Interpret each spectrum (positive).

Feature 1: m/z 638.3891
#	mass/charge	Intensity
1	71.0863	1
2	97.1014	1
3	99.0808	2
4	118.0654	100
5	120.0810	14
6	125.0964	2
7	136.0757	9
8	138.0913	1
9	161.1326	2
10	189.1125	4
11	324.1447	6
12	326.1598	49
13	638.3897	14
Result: Tentative formulas, best first: C34H56NO10+ 0.75. Top candidate: [M+NH4]+ of C34H52O10. If C34H56NO10+: main product ions: 326.1598 C16H24NO6+, 324.1447 C16H22NO6+. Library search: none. tR 5.8 min.

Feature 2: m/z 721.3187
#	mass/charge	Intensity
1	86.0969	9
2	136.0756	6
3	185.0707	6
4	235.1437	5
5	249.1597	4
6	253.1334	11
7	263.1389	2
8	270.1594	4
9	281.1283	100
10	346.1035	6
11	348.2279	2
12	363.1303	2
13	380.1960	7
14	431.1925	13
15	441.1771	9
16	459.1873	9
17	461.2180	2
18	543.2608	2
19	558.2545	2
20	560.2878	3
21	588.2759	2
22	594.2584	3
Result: Fragments with one fitting formula: 86.0969 C5H12N+. Tentative formulas, best first: C35H49N2O14+ 0.09. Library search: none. tR 5.9 min.

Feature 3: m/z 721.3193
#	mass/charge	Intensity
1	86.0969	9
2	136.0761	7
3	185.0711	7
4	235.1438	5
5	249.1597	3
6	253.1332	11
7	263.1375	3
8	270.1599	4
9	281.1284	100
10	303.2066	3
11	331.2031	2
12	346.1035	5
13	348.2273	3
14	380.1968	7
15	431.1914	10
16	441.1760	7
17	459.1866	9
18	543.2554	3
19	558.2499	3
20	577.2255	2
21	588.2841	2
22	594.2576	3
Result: Fragments with one fitting formula: 136.0761 C8H10NO+, 86.0969 C5H12N+. No confident formula. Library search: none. tR 5.9 min.

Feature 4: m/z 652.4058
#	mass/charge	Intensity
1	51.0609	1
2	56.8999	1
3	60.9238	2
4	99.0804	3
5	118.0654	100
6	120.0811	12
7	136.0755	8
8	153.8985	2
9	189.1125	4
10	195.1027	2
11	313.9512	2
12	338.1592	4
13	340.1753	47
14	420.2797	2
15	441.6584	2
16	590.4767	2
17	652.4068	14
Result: Tentative formulas, best first: C35H58NO10+ 0.74. Top candidate: [M+NH4]+ of C35H54O10. If C35H58NO10+: assigned ions: 340.1753 C17H26NO6+, 338.1592 C17H24NO6+, 189.1125 C9H17O4+. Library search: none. tR 6.0 min.

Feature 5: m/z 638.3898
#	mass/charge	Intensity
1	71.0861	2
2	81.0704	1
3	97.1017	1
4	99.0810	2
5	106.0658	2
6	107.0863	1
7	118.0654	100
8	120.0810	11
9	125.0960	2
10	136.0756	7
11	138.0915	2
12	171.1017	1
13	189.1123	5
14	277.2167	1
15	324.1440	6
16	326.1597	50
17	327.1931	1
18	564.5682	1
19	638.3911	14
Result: Tentative formulas, best first: C34H56NO10+ 0.72. Top candidate: [M+NH4]+ of C34H52O10. If C34H56NO10+: fragments: 326.1597 C16H24NO6+, 324.1440 C16H22NO6+, 189.1123 C9H17O4+. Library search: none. tR 5.8 min.

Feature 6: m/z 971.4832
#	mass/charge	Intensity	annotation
1	71.0499	12	C4H7O+
2	85.0289	33	C4H5O2+
3	95.0861	8	C7H11+
4	109.1017	9	C8H13+
5	111.0445	9	C6H7O2+
6	129.0547	19	C6H9O3+
7	141.0181	10	C6H5O4+
8	147.0652	9	C6H11O4+
9	149.1327	18
10	161.1323	8	C12H17+
11	163.0599	8	C6H11O5+
12	189.1637	11	C14H21+
13	203.1791	14	C15H23+
14	207.1734	7	C14H23O+
15	405.3143	14	C29H41O+
16	411.2877	15	C27H39O3+
17	423.3262	46	C29H43O2+
18	433.3091	15	C30H41O2+
19	439.3210	10	C29H43O3+
20	441.3362	8	C29H45O3+
21	451.3205	100	C30H43O3+
22	469.3300	53	C30H45O4+
Result: Tentatively CC1OC(OC2C(OC3C(OC4CCC5(C)C(CCC6(C)C5CC=C5C7CC(C)(C(=O)O)CC(=O)C7(C)CCC56C)C4(C)CO)OC(C(=O)O)C(O)C3O)OC(CO)C(O)C2O)C(O)C(O)C1O or a related isomer (C48H74O20, [M+H]+). Estimated probability 0.50. tR 5.9 min.

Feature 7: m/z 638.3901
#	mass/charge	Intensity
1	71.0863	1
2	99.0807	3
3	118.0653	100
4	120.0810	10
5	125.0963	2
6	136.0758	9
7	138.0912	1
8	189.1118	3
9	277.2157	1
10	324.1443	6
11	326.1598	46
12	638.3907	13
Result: Tentative formulas, best first: C34H56NO10+ 0.74. Top candidate: [M+NH4]+ of C34H52O10. If C34H56NO10+: fragments: 326.1598 C16H24NO6+, 324.1443 C16H22NO6+. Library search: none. tR 5.8 min.

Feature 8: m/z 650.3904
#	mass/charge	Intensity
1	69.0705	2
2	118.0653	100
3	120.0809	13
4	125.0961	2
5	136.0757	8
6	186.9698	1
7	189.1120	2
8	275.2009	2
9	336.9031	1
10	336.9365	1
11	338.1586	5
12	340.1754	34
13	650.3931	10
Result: Tentative formulas, best first: C35H56NO10+ 0.67. If C35H56NO10+: main product ions: 340.1754 C17H26NO6+, 338.1586 C17H24NO6+. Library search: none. tR 5.8 min.

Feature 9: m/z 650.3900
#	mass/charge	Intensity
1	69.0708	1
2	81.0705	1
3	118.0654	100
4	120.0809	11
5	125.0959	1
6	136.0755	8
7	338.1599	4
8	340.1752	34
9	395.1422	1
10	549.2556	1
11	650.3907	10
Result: Tentative formulas, best first: C35H56NO10+ 0.71. If C35H56NO10+: fragment formulas: 340.1752 C17H26NO6+, 338.1599 C17H24NO6+. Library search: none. tR 5.8 min.

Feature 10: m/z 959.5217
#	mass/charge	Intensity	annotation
1	71.0498	10	C4H7O+
2	85.0289	31	C4H5O2+
3	95.0860	9	C7H11+
4	129.0547	15	C6H9O3+
5	141.0182	14	C6H5O4+
6	147.0652	8	C6H11O4+
7	163.0601	9	C6H11O5+
8	175.1480	8	C13H19+
9	189.1638	10	C14H21+
10	191.1794	100	C14H23+
11	203.1799	7	C15H23+
12	205.1584	11	C14H21O+
13	207.1745	13	C14H23O+
14	215.1794	12	C16H23+
15	219.1741	10	C15H23O+
16	233.1899	16	C16H25O+
17	249.1851	11	C16H25O2+
18	421.3467	39	C30H45O+
19	439.3567	62	C30H47O2+
20	457.3672	31	C30H49O3+
21	475.3796	11	C30H51O4+
22	615.3878	7	C36H55O8+
Result: Tentatively soyasaponin A3, CC1OC(OC2C(OC3C(OC4CCC5(C)C(CCC6(C)C5CC=C5C7CC(C)(C)C(O)C(O)C7(C)CCC56C)C4(C)CO)OC(C(=O)O)C(O)C3O)OC(CO)C(O)C2O)C(O)C(O)C1O or a related isomer (C48H78O19, [M+H]+). Estimated probability 0.52. tR 5.8 min.
Possible structures for C48H78O19 [M+H]+ (probability): CC1OC(OC2C(OC3C(OC4CCC5(C)C(CCC6(C)C5CC=C5C7CC(C)(CO)CC(O)C7(C)CCC56C)C4(C)CO)OC(C(=O)O)C(O)C3O)OC(CO)C(O)C2O)C(O)C(O)C1O 20%; soyasaponin A3, CC1OC(OC2C(OC3C(OC4CCC5(C)C(CCC6(C)C5CC=C5C7CC(C)(C)C(O)C(O)C7(C)CCC56C)C4(C)CO)OC(C(=O)O)C(O)C3O)OC(CO)C(O)C2O)C(O)C(O)C1O 10%; other 70%

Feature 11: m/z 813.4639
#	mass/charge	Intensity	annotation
1	85.0289	15	C4H5O2+
2	109.1014	15	C8H13+
3	141.0182	55	C6H5O4+
4	145.0497	19	C6H9O4+
5	163.0604	25	C6H11O5+
6	175.1478	15	C13H19+
7	177.1640	12	C13H21+
8	187.1483	16	C14H19+
9	189.1636	20	C14H21+
10	191.1794	40	C14H23+
11	201.1632	15	C15H21+
12	203.1793	19	C15H23+
13	205.1584	18	C14H21O+
14	215.1793	21	C16H23+
15	217.1955	11	C16H25+
16	219.1740	21	C15H23O+
17	233.1896	16	C16H25O+
18	249.1854	12	C16H25O2+
19	381.3147	12	C27H41O+
20	421.3461	85	C30H45O+
21	439.3570	100	C30H47O2+
22	457.3662	38	C30H49O3+
Result: Tentatively Kudzusaponin SA1, CC1(C)CC2C3=CCC4C5(C)CCC(OC6OC(C(=O)O)C(O)C(O)C6OC6OC(CO)C(O)C(O)C6O)C(C)(CO)C5CCC4(C)C3(C)CCC2(C)C(O)C1O or a related isomer (C42H68O15, [M+H]+). Estimated probability 0.52. tR 6.0 min.
Possible structures for C42H68O15 [M+H]+ (probability): Kudzusaponin SA1, CC1(C)CC2C3=CCC4C5(C)CCC(OC6OC(C(=O)O)C(O)C(O)C6OC6OC(CO)C(O)C(O)C6O)C(C)(CO)C5CCC4(C)C3(C)CCC2(C)C(O)C1O 16%; other 84%

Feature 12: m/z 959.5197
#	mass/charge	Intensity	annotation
1	85.0289	38	C4H5O2+
2	95.0859	13	C7H11+
3	109.1015	13	C8H13+
4	129.0546	24	C6H9O3+
5	141.0182	19	C6H5O4+
6	147.0654	14	C6H11O4+
7	175.1480	14	C13H19+
8	187.1480	16	C14H19+
9	189.1637	14	C14H21+
10	191.1795	48	C14H23+
11	201.1638	16	C15H21+
12	203.1795	16	C15H23+
13	215.1793	19	C16H23+
14	219.1745	13	C15H23O+
15	233.1898	13	C16H25O+
16	249.1852	16	C16H25O2+
17	403.3360	15	C30H43+
18	421.3464	94	C30H45O+
19	439.3571	100	C30H47O2+
20	457.3674	45	C30H49O3+
21	597.3778	12	C36H53O7+
22	615.3889	17	C36H55O8+
Result: Tentatively soyasaponin A3, CC1OC(OC2C(OC3C(OC4CCC5(C)C(CCC6(C)C5CC=C5C7CC(C)(C)C(O)C(O)C7(C)CCC56C)C4(C)CO)OC(C(=O)O)C(O)C3O)OC(CO)C(O)C2O)C(O)C(O)C1O or a related isomer (C48H78O19, [M+H]+). Estimated probability 0.52. tR 5.9 min.
Possible structures for C48H78O19 [M+H]+ (probability): CC1OC(OC2C(OC3C(OC4CCC5(C)C(CCC6(C)C5CC=C5C7CC(C)(CO)CC(O)C7(C)CCC56C)C4(C)CO)OC(C(=O)O)C(O)C3O)OC(CO)C(O)C2O)C(O)C(O)C1O 20%; soyasaponin A3, CC1OC(OC2C(OC3C(OC4CCC5(C)C(CCC6(C)C5CC=C5C7CC(C)(C)C(O)C(O)C7(C)CCC56C)C4(C)CO)OC(C(=O)O)C(O)C3O)OC(CO)C(O)C2O)C(O)C(O)C1O 10%; other 70%

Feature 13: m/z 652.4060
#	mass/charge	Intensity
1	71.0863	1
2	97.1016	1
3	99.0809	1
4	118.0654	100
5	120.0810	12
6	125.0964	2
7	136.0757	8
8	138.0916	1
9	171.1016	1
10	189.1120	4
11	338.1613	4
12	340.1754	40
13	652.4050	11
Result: Fragments with one fitting formula: 136.0757 C8H10NO+, 120.0810 C8H10N+, 118.0654 C8H8N+. Tentative formulas, best first: C35H58NO10+ 0.71. Top candidate: [M+NH4]+ of C35H54O10. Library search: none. tR 5.9 min.

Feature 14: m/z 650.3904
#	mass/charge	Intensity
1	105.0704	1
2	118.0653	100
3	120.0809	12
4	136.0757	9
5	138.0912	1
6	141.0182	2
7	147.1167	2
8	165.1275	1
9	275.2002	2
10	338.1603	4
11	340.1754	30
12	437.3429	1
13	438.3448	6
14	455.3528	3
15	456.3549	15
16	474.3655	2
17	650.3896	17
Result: Fragments with one fitting formula: 136.0757 C8H10NO+, 120.0809 C8H10N+, 118.0653 C8H8N+. No confident formula. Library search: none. tR 5.9 min.

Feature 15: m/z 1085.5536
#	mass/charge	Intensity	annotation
1	85.0288	16	C4H5O2+
2	95.0859	9	C7H11+
3	101.0235	8	C4H5O3+
4	109.1017	8	C8H13+
5	127.0391	13	C6H7O3+
6	135.1177	6	C10H15+
7	141.0181	11	C6H5O4+
8	145.0494	100	C6H9O4+
9	163.0606	13	C6H11O5+
10	175.1475	6	C13H19+
11	177.1630	7	C13H21+
12	187.1487	5	C14H19+
13	189.1638	8	C14H21+
14	201.1638	8	C15H21+
15	203.1794	16	C15H23+
16	205.1940	9
17	217.1954	14	C16H25+
18	365.3197	7	C27H41+
19	405.3509	23	C30H45+
20	423.3616	76	C30H47O+
21	441.3721	8	C30H49O2+
Result: Tentatively CC1=C(O)C(=O)CC(OC2CC(C)(C)CC3C4=CCC5C6(C)CCC(OC7OC(C(=O)O)C(O)C(O)C7OC7OC(CO)C(O)C(O)C7OC7OC(CO)C(O)C(O)C7O)C(C)(CO)C6CCC5(C)C4(C)CCC23C)O1 or a related isomer (C54H84O22, [M+H]+). Estimated probability 0.51. tR 5.8 min.

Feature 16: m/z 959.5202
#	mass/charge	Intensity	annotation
1	85.0289	29	C4H5O2+
2	129.0547	17	C6H9O3+
3	141.0181	16	C6H5O4+
4	161.1325	12	C12H17+
5	175.1480	12	C13H19+
6	177.1637	12	C13H21+
7	187.1481	17	C14H19+
8	189.1637	14	C14H21+
9	191.1793	17	C14H23+
10	201.1637	15	C15H21+
11	203.1793	15	C15H23+
12	215.1793	16	C16H23+
13	217.1949	15	C16H25+
14	219.1742	14	C15H23O+
15	233.1898	15	C16H25O+
16	381.3148	17	C27H41O+
17	403.3357	13	C30H43+
18	421.3463	88	C30H45O+
19	439.3568	100	C30H47O2+
20	457.3675	32	C30H49O3+
21	597.3781	14	C36H53O7+
22	615.3887	14	C36H55O8+
Result: Tentatively soyasaponin A3, CC1OC(OC2C(OC3C(OC4CCC5(C)C(CCC6(C)C5CC=C5C7CC(C)(C)C(O)C(O)C7(C)CCC56C)C4(C)CO)OC(C(=O)O)C(O)C3O)OC(CO)C(O)C2O)C(O)C(O)C1O or a related isomer (C48H78O19, [M+H]+). Estimated probability 0.53. tR 5.8 min.
Possible structures for C48H78O19 [M+H]+ (probability): CC1OC(OC2C(OC3C(OC4CCC5(C)C(CCC6(C)C5CC=C5C7CC(C)(CO)CC(O)C7(C)CCC56C)C4(C)CO)OC(C(=O)O)C(O)C3O)OC(CO)C(O)C2O)C(O)C(O)C1O 20%; soyasaponin A3, CC1OC(OC2C(OC3C(OC4CCC5(C)C(CCC6(C)C5CC=C5C7CC(C)(C)C(O)C(O)C7(C)CCC56C)C4(C)CO)OC(C(=O)O)C(O)C3O)OC(CO)C(O)C2O)C(O)C(O)C1O 10%; other 70%

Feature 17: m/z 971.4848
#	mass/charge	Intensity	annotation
1	71.0498	12	C4H7O+
2	85.0289	37	C4H5O2+
3	109.1015	10	C8H13+
4	129.0548	22	C6H9O3+
5	141.0182	18	C6H5O4+
6	147.0652	11	C6H11O4+
7	149.1325	16
8	161.1324	10	C12H17+
9	163.0602	11	C6H11O5+
10	163.1481	9	C12H19+
11	189.1637	16	C14H21+
12	201.1636	9	C15H21+
13	203.1795	19	C15H23+
14	207.1741	9	C14H23O+
15	215.1434	8	C15H19O+
16	217.1589	8	C15H21O+
17	405.3154	18	C29H41O+
18	411.2879	16	C27H39O3+
19	423.3259	45	C29H43O2+
20	433.3099	19	C30H41O2+
21	451.3206	100	C30H43O3+
22	469.3313	57	C30H45O4+
Result: Tentatively CC1OC(OC2C(OC3C(OC4CCC5(C)C(CCC6(C)C5CC=C5C7CC(C)(C(=O)O)CC(=O)C7(C)CCC56C)C4(C)CO)OC(C(=O)O)C(O)C3O)OC(CO)C(O)C2O)C(O)C(O)C1O or a related isomer (C48H74O20, [M+H]+). Estimated probability 0.51. tR 5.8 min.

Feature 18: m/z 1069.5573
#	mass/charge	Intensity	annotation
1	85.0290	38	C4H5O2+
2	95.0859	9	C7H11+
3	109.1018	8	C8H13+
4	127.0389	19	C6H7O3+
5	129.0547	14	C6H9O3+
6	141.0184	12	C6H5O4+
7	145.0496	64	C6H9O4+
8	147.0656	7	C6H11O4+
9	149.1323	7
10	163.1482	8	C12H19+
11	177.1639	14	C13H21+
12	189.1640	11	C14H21+
13	201.1642	11	C15H21+
14	203.1803	12	C15H23+
15	205.1592	10	C14H21O+
16	217.1953	21	C16H25+
17	219.1743	7	C15H23O+
18	365.3199	11	C27H41+
19	405.3518	27	C30H45+
20	423.3621	100	C30H47O+
21	581.3835	12
22	599.3984	8	C29H59O12+
Result: Likely Soyasaponin bg, CC1=C(O)C(=O)CC(OC2CC(C)(C)CC3C4=CCC5C6(C)CCC(OC7OC(C(=O)O)C(O)C(O)C7OC7OC(CO)C(O)C(O)C7OC7OC(C)C(O)C(O)C7O)C(C)(CO)C6CCC5(C)C4(C)CCC23C)O1 or a close isomer (C54H84O21, [M+H]+). Estimated probability 0.85. tR 6.0 min.
Possible structures (probability): Soyasaponin bg, CC1=C(O)C(=O)CC(OC2CC(C)(C)CC3C4=CCC5C6(C)CCC(OC7OC(C(=O)O)C(O)C(O)C7OC7OC(CO)C(O)C(O)C7OC7OC(C)C(O)C(O)C7O)C(C)(CO)C6CCC5(C)C4(C)CCC23C)O1 as [M+H]+ 20%; Primulic acid, CC1OC(OC2C(OC3CCC4(C)C(CCC5(C)C4CC=C4C6CC(C)(C)CCC6(CO)C(O)CC45C)C3(C)C)OC(C(=O)O)C(OC3OC(COC4OC(CO)C(O)C(O)C4O)C(O)C(O)C3O)C2O)C(O)C(O)C1O as [M+H-2H2O]+ 3%; other 77%

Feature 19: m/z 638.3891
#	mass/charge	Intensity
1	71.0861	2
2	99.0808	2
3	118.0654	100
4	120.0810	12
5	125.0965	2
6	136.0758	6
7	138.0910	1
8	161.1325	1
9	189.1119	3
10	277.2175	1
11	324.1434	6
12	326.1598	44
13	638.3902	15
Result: Tentative formulas, best first: C34H56NO10+ 0.72. Top candidate: [M+NH4]+ of C34H52O10. If C34H56NO10+: fragments: 326.1598 C16H24NO6+, 324.1434 C16H22NO6+. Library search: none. tR 5.9 min.

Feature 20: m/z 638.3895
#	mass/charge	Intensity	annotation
1	51.8953	2
2	99.0803	2
3	118.0654	100	C8H8N+
4	120.0812	12	C8H10N+
5	134.0383	3
6	136.0757	5	C8H10NO+
7	150.8573	2
8	189.1118	3
9	277.2135	3
10	324.1430	5	C16H22NO6+
11	326.1593	36	C16H24NO6+
12	331.7397	3
13	441.1467	3
14	638.3912	19	C34H56NO10+ precursor
Result: Best ion formula, uncertain: C34H56NO10+. This ion alone may not settle the call. Estimated probability 0.70. tR 5.9 min.

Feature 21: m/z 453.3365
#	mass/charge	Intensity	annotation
1	81.0705	5	C6H9+
2	95.0861	9	C7H11+
3	109.1013	6	C8H13+
4	119.0855	4	C9H11+
5	121.1011	5	C9H13+
6	135.1167	4	C10H15+
7	137.1324	4	C10H17+
8	147.1167	4	C11H15+
9	149.1324	5
10	156.1019	21
11	157.1055	11
12	163.1478	5	C12H19+
13	175.1477	4	C13H19+
14	189.1635	6	C14H21+
15	191.1795	14	C14H23+
16	203.1429	4	C14H19O+
17	203.1794	5	C15H23+
18	217.1587	10	C15H21O+
19	407.3310	6	C29H43O+
20	425.3434	4	C29H45O2+
21	435.3253	12	C30H43O2+
22	453.3388	100	C30H45O3+ precursor
Result: Ion formula C30H45O3+; adduct and structure open. May be an in-source fragment. Estimated probability 0.99. tR 6.0 min.

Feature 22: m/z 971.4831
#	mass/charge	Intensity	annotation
1	71.0498	12	C4H7O+
2	85.0289	35	C4H5O2+
3	109.1016	9	C8H13+
4	129.0547	21	C6H9O3+
5	141.0182	17	C6H5O4+
6	147.0652	12	C6H11O4+
7	149.1324	16
8	161.1324	9	C12H17+
9	163.0600	12	C6H11O5+
10	163.1479	8	C12H19+
11	189.1636	12	C14H21+
12	201.1638	10	C15H21+
13	203.1794	21	C15H23+
14	207.1743	9	C14H23O+
15	215.1437	8	C15H19O+
16	395.3317	9	C28H43O+
17	405.3149	18	C29H41O+
18	411.2885	17	C27H39O3+
19	423.3257	46	C29H43O2+
20	433.3104	19	C30H41O2+
21	451.3205	100	C30H43O3+
22	469.3311	54	C30H45O4+
Result: Tentatively CC1OC(OC2C(OC3C(OC4CCC5(C)C(CCC6(C)C5CC=C5C7CC(C)(C(=O)O)CC(=O)C7(C)CCC56C)C4(C)CO)OC(C(=O)O)C(O)C3O)OC(CO)C(O)C2O)C(O)C(O)C1O or a related isomer (C48H74O20, [M+H]+). Estimated probability 0.51. tR 5.8 min.

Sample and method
Source: Crotalaria sagittalis
Mass spectrometer: Orbitrap Fusion
Setting: botanical garden, adult live plants
Data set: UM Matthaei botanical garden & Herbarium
Keywords: Plant peptides
